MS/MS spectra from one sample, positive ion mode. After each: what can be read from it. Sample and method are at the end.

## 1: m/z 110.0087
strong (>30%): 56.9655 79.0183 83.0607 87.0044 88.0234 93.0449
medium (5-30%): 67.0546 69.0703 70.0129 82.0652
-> Formula: undetermined. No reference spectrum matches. Elutes at 85 s.

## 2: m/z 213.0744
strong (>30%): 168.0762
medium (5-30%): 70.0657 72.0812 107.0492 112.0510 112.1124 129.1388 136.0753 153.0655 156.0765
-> By mass alone: 168.0762 C7H10N3O2+, 156.0765 C6H10N3O2+, 107.0492 C7H7O+, 70.0657 C4H8N+. Formula: undetermined. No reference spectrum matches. Elutes at 83 s.

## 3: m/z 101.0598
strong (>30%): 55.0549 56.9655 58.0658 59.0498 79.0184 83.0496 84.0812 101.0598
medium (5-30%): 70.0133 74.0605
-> Precursor loses H2O to 83.0496, C2H2O to 59.0498, CH2O2 to 55.0549. By mass alone: 83.0496 C5H7O+, 59.0498 C3H7O+, 55.0549 C4H7+. Formula: undetermined. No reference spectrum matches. Elutes at 82 s.

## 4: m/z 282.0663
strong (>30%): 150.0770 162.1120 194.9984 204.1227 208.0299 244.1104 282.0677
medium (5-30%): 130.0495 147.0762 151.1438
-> Best ion formula, uncertain: C10H17KN3O2S+. Another ion of the same compound would help confirm this. Elutes at 86 s.

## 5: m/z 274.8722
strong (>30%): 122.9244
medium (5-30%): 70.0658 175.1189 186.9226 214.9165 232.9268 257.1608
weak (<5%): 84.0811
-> Reads as inorganic or metal-containing ion. Elutes at 79 s.

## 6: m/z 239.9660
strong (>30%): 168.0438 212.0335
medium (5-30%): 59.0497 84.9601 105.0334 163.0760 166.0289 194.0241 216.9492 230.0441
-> Reads as inorganic or metal-containing ion. A better scan would help confirm this. Elutes at 75 s.

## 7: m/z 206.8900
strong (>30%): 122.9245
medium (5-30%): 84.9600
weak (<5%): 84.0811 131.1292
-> Reads as inorganic or metal-containing ion. Elutes at 78 s.

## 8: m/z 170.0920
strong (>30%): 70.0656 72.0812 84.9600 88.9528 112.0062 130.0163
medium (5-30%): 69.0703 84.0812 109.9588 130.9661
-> Best ion formula, uncertain: C7H12N3O2+. Some main peaks are unassigned, so the spectrum may be mixed. Elutes at 79 s.

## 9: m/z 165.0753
strong (>30%): 69.0340 [C4H5O+] 74.0241 83.0495 [C5H7O+] 100.0759 101.0598 [C5H9O2+] 146.0806
medium (5-30%): 55.0549 [C4H7+] 82.0655 85.0287 [C4H5O2+] 128.0701
-> Ion C6H13O5+, likely [M+H]+ of C6H12O5; structure open. Elutes at 88 s.
Chance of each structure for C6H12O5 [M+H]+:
- 2-[(1R)-1,2-dihydroxyethyl]oxolane-3,4-diol, OCC(O)C1OCC(O)C1O (12%)
- 1,5-anhydro-glucitol, OCC1OCC(O)C(O)C1O (6%)
- 6-(hydroxymethyl)oxane-2,3,5-triol, OCC1OC(O)C(O)CC1O (4%)
- Arabino-2-deoxyhexose, OCC1OC(O)CC(O)C1O (3%)
- none of these (75%)

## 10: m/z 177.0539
strong (>30%): 149.0230 [C8H5O3+]
medium (5-30%): 60.0563 70.0657 71.0690 96.9613 112.9668 113.9637 117.0742 128.9506 150.0266
-> [M+H-H2O]+ of C10H10O4, probably Monoethyl phthalate, CCOC(=O)c1ccccc1C(=O)O. Elutes at 77 s.
Chance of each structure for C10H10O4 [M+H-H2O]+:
- Monoethyl phthalate, CCOC(=O)c1ccccc1C(=O)O (73%)
- none of these (27%)

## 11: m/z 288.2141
strong (>30%): 115.0866 [C5H11N2O+] 132.1129 [C5H14N3O+] 228.1816 [C10H22N5O+] 245.2079 [C10H25N6O+] 271.1872 [C11H23N6O2+] 288.2137 [C11H26N7O2+ precursor]
medium (5-30%): 70.0657 [C4H8N+] 98.0603 [C5H8NO+] 175.1187 [C6H15N4O2+] 254.1604
-> Ion C11H26N7O2+, likely [M+H]+ of C11H25N7O2; structure open. Elutes at 84 s.

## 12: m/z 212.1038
strong (>30%): 86.0968 [C5H12N+] 124.9997 [C2H6O4P+] 212.1041 [C7H19NO4P+ precursor]
medium (5-30%): 60.0815 [C3H10N+ protonated trimethylamine] 153.0308 [C4H10O4P+ (piece *CCOP(=O)(O)OCC)] 184.0729 [C5H15NO4P+ phosphocholine head group]
-> [M]+ of C7H19NO4P, probably 2-[ethoxy(hydroxy)phosphoryl]oxyethyl-trimethylazanium, CCOP(=O)(O)OCC[N+](C)(C)C. Elutes at 90 s.
Chance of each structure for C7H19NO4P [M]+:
- 2-[ethoxy(hydroxy)phosphoryl]oxyethyl-trimethylazanium, CCOP(=O)(O)OCC[N+](C)(C)C (79%)
- none of these (21%)

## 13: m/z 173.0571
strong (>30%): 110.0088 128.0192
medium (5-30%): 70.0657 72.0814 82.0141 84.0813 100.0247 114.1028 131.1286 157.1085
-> By mass alone: 70.0657 C4H8N+. Formula: undetermined. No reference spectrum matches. Elutes at 76 s.

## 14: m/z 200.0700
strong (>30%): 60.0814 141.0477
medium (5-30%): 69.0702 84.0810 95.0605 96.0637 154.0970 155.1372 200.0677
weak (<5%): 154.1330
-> By mass alone: 95.0605 C5H7N2+, 69.0702 C5H9+, 60.0814 C3H10N+. Formula: undetermined. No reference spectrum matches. Elutes at 81 s.

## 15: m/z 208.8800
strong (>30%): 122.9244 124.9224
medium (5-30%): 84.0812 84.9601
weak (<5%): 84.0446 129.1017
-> Reads as inorganic or metal-containing ion. Elutes at 80 s.

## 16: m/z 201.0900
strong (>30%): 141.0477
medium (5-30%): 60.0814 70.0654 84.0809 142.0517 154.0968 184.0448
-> Best ion formula, uncertain: C5H17N2O4S+. Another ion of the same compound would help confirm this. Elutes at 79 s.

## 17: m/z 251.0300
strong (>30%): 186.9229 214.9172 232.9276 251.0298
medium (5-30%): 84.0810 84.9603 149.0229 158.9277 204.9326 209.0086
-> Reads as inorganic or metal-containing ion. Elutes at 80 s.

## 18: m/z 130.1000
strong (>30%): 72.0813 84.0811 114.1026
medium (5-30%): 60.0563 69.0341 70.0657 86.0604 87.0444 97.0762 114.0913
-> By mass alone: 87.0444 C4H7O2+, 70.0657 C4H8N+, 69.0341 C4H5O+. Formula: undetermined. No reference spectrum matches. Elutes at 82 s.

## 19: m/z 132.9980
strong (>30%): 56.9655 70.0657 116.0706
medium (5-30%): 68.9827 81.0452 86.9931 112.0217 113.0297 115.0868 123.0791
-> Likely magnesium adduct ion: MgC2H5O5+. A better scan would help confirm this. Elutes at 75 s.

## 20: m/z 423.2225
strong (>30%): 72.0813 [C4H10N+] 335.1220 406.1966 [C20H28N3O6+]
medium (5-30%): 136.0752 [C8H10NO+] 162.0757 [C6H12NO4+] 250.0705 [C12H12NO5+] 336.1245 352.1483 407.1998 423.2247 [C20H31N4O6+ precursor]
-> Best ion formula, uncertain: C20H31N4O6+. Class: Carboxylic acids and derivatives. Elutes at 88 s.

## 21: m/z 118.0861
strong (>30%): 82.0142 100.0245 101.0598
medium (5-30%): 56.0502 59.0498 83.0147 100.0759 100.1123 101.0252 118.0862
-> Ion formula C5H12NO2+; adduct and structure open. Elutes at 78 s.

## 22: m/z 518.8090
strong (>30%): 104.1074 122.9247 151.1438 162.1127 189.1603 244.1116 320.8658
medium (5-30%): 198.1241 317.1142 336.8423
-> By mass alone: 162.1127 C7H16NO3+, 104.1074 C5H14NO+. Formula: undetermined. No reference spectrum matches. Elutes at 76 s.

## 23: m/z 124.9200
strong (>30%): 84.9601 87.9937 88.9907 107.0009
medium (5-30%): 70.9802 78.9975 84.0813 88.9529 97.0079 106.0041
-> Formula: undetermined. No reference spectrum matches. Elutes at 80 s.

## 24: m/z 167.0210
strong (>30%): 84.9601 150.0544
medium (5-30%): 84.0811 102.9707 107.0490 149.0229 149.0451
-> Likely calcium adduct ion: CaC2H8N4ONa+. Elutes at 88 s.

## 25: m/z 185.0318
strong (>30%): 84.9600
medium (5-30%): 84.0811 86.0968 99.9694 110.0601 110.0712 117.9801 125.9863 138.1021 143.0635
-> Best ion formula, uncertain: C5H10KN2O3+. Another ion of the same compound would help confirm this. Some main peaks are unassigned, so the spectrum may be mixed. Elutes at 85 s.

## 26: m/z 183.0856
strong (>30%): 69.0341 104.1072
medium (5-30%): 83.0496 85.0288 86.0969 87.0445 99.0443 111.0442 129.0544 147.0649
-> Precursor loses 2 H2O to 147.0649. By mass alone: 104.1072 C5H14NO+, 83.0496 C5H7O+, 69.0341 C4H5O+. Formula: undetermined. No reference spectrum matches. Elutes at 90 s.

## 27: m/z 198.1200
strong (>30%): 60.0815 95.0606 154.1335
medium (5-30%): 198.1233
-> By mass alone: 60.0815 C3H10N+. Formula: undetermined. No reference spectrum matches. Elutes at 83 s.

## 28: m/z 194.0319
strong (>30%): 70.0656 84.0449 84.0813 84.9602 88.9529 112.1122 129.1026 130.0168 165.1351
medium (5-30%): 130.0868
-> Precursor loses CH2O2 + H2O to 130.0168. By mass alone: 84.0449 C4H6NO+. Formula: undetermined. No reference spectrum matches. Elutes at 77 s.

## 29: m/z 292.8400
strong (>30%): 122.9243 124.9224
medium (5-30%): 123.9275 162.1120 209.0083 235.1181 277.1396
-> Reads as inorganic or metal-containing ion. Elutes at 80 s.

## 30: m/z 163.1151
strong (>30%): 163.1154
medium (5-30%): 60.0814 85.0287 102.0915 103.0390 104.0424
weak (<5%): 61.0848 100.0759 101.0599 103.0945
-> Ion formula C7H16NO3+; adduct and structure open. What was isolated is the M+1 isotope of that ion. Elutes at 84 s.

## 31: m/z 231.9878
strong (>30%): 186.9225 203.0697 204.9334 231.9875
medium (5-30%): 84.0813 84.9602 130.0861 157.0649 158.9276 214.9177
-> Formula: undetermined. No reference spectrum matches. Elutes at 77 s.

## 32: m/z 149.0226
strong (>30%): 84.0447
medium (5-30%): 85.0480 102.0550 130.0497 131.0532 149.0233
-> Best ion formula, uncertain: C8H5O3+. Possibly formed in the source. Some main peaks are unassigned, so the spectrum may be mixed. Elutes at 86 s.

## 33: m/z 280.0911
strong (>30%): 104.1071 [C5H14NO+ choline] 149.0230 162.1121 [C7H16NO3+] 221.0179 [C5H11NaO6P+ (piece *CCOP(=O)([O-])OCC(O)CO)]
medium (5-30%): 57.0707 [C4H9+] 84.0449 [C4H6NO+] 86.0967 [C5H12N+] 130.0497 [C5H8NO3+] 150.0265 280.0916 [C8H20NNaO6P+ precursor]
-> [M+Na]+ of C8H20NO6P, probably Glycero-3-phosphocholine, C[N+](C)(C)CCOP(=O)([O-])OCC(O)CO. Class: Glycerophospholipids. Elutes at 88 s.
Chance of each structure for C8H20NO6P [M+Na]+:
- Glycero-3-phosphocholine, C[N+](C)(C)CCOP(=O)([O-])OCC(O)CO (87%)
- beta-glycerylphosphocholine, C[N+](C)(C)CCOP(=O)([O-])OC(CO)CO (4%)
- none of these (9%)

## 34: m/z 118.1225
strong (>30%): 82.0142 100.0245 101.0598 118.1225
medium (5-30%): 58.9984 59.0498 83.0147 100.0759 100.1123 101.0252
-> Ion formula C6H16NO+; adduct and structure open. Some main peaks are unassigned, so the spectrum may be mixed. Elutes at 76 s.

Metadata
Listed for the study as a whole: Bacteria, Fungi
MS platform: Q Exactive Plus
Run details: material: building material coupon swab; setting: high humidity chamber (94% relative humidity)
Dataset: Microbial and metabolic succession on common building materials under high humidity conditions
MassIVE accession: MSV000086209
